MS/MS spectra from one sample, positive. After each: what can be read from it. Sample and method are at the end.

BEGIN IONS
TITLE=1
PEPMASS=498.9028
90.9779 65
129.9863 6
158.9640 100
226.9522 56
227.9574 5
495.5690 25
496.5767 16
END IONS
Probably not a sample metabolite as such: salt cluster ion, C7H3O10F6Na6+. Retention time: 10.7 min.

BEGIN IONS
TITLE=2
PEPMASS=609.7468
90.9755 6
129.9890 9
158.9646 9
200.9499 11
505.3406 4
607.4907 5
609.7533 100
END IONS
Likely inorganic or metal-containing ion. A better scan would help confirm this. Retention time: 10.5 min.

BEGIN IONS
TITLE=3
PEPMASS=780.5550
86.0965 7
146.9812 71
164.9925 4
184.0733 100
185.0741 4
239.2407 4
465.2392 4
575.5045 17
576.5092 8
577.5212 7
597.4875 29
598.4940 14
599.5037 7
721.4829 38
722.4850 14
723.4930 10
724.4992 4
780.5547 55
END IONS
Ion formula probably C42H80NNaO8P+. Likely class: Glycerophospholipids. Retention time: 10.1 min.
Annotated peaks: 86.0965 = C5H12N+ | 164.9925 = C2H7NaO5P+ | 598.4940 = C33H70NNaO4P+ loss of C9H10O4 | 721.4829 = C39H71NaO8P+ loss of C3H9N | 723.4930 = C39H73NaO8P+ loss of C3H7N | 780.5547 = C42H80NNaO8P+ precursor

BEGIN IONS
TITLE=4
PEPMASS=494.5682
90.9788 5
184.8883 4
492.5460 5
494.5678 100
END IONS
Likely inorganic or metal-containing ion. A better scan would help confirm this. Retention time: 9.7 min.

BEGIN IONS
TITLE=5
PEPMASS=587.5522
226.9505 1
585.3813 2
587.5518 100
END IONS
Likely inorganic or metal-containing ion. A better scan would help confirm this. Retention time: 9.6 min.

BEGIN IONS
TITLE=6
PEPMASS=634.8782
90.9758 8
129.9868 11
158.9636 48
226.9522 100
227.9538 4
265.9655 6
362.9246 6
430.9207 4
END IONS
Likely inorganic or metal-containing ion. Retention time: 10.6 min.

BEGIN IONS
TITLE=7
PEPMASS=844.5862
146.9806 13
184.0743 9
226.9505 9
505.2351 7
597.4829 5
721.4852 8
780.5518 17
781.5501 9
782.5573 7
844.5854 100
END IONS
Ion formula probably C49H83NO8P+. Retention time: 10.1 min.
Annotated peaks: 505.2351 = C27H38O7P+ | 721.4852 = C41H70O8P+ loss of C8H13N | 780.5518 = C44H79NO8P+ loss of C5H4 | 844.5854 = C49H83NO8P+ precursor

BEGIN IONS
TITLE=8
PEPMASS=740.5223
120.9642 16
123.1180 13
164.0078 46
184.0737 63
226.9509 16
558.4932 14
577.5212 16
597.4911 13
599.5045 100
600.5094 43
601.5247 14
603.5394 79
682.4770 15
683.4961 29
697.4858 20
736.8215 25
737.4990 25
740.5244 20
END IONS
Ion formula C41H75NO8P+; adduct and structure open. Likely class: Glycerophospholipids. A better scan would help confirm this. Retention time: 10.0 min.
Annotated peaks: 123.1180 = C9H15+ | 558.4932 = C36H64NO3+ loss of C5H11O5P | 577.5212 = C37H69O4+ loss of C4H6NO4P | 599.5045 = C39H67O4+ loss of C2H8NO4P | 601.5247 = C39H69O4+ loss of C2H6NO4P | 603.5394 = C39H71O4+ loss of C2H4NO4P | 697.4858 = C39H70O8P+ loss of C2H5N | 740.5244 = C41H75NO8P+ precursor

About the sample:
Source: Mus musculus
Acquired on: impact
Preparation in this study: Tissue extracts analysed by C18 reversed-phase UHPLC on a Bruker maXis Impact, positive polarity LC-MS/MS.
Method: C18 RP-UHPLC positive maXis Impact
Material: cervix
Accession: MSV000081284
